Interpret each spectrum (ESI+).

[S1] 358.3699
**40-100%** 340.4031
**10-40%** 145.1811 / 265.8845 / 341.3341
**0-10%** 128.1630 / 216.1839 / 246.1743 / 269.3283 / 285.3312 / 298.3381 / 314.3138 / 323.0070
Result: Best ion formula, uncertain: C22H48NO2+. tR 957 s.

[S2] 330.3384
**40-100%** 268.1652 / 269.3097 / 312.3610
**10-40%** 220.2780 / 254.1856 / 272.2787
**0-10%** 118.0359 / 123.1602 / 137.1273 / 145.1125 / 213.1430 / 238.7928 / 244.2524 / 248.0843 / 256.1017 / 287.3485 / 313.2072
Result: Best ion formula, uncertain: C20H44NO2+. Some main peaks are unassigned, so the spectrum may be mixed. tR 941 s.

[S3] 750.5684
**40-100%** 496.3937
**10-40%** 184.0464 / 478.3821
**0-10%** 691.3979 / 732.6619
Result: Best ion formula, uncertain: C40H81NO9P+. This scan alone may not settle the call. tR 958 s.

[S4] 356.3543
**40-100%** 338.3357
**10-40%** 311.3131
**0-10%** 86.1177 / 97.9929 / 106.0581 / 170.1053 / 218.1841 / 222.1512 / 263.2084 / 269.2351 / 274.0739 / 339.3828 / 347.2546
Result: Best ion formula, uncertain: C22H46NO2+. Some main peaks are unassigned, so the spectrum may be mixed. tR 943 s.

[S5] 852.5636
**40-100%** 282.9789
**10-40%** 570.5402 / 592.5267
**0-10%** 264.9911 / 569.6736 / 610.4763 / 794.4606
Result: Best ion formula, uncertain: C43H83NO13P+. This scan alone may not settle the call. tR 940 s.

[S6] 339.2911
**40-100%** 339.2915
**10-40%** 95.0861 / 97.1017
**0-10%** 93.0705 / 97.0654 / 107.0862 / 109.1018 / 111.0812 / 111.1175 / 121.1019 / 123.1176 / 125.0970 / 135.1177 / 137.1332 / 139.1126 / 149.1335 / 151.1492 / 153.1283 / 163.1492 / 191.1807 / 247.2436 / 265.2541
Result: Ion C21H39O3+, likely [M+H-H2O]+ of C21H40O4; structure open. tR 952 s.
Peak formulas, by exact mass: 339.2915 = C21H39O3+ (precursor); 265.2541 = C18H33O+ (loss of C3H6O2); 247.2436 = C18H31+ (loss of C3H8O3); 191.1807 = C14H23+ (loss of C7H16O3); 163.1492 = C12H19+ (loss of C9H20O3); 153.1283 = C10H17O+ (loss of C11H22O2); 151.1492 = C11H19+ (loss of C10H20O3); 149.1335 = C11H17+ (loss of C10H22O3); 139.1126 = C9H15O+; 137.1332 = C10H17+; 135.1177 = C10H15+; 125.0970 = C8H13O+; 123.1176 = C9H15+; 121.1019 = C9H13+; 111.1175 = C8H15+; 111.0812 = C7H11O+; 109.1018 = C8H13+; 107.0862 = C8H11+; 97.1017 = C7H13+; 97.0654 = C6H9O+; 95.0861 = C7H11+; 93.0705 = C7H9+

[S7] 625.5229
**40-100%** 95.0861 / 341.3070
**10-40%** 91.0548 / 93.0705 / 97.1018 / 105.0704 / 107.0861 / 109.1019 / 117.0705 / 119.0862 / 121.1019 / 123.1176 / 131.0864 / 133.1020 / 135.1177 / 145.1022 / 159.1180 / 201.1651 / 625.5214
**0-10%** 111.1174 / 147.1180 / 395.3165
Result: Best ion formula, uncertain: C41H69O4+. tR 959 s.
Peak formulas, by exact mass: 625.5214 = C41H69O4+ (precursor); 341.3070 = C21H41O3+; 201.1651 = C15H21+; 159.1180 = C12H15+; 147.1180 = C11H15+; 145.1022 = C11H13+; 135.1177 = C10H15+; 133.1020 = C10H13+; 131.0864 = C10H11+; 123.1176 = C9H15+; 121.1019 = C9H13+; 119.0862 = C9H11+; 117.0705 = C9H9+; 111.1174 = C8H15+; 109.1019 = C8H13+; 107.0861 = C8H11+; 105.0704 = C8H9+; 97.1018 = C7H13+; 95.0861 = C7H11+; 93.0705 = C7H9+; 91.0548 = C7H7+

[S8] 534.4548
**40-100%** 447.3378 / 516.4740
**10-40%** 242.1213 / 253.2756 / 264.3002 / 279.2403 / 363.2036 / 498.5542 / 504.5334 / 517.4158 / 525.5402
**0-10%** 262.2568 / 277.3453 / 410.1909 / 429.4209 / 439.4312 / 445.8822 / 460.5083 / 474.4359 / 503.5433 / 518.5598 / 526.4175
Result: Best ion formula, uncertain: C33H60NO4+. This scan alone may not settle the call. Some main peaks are unassigned, so the spectrum may be mixed. tR 949 s.

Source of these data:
Sample origin: Homo sapiens
MS platform: LTQ Orbitrap Velos
Strain: HEK293T
Material: cells
Time: 48 h
Treatment: viral protein orf8 plasmid
Project: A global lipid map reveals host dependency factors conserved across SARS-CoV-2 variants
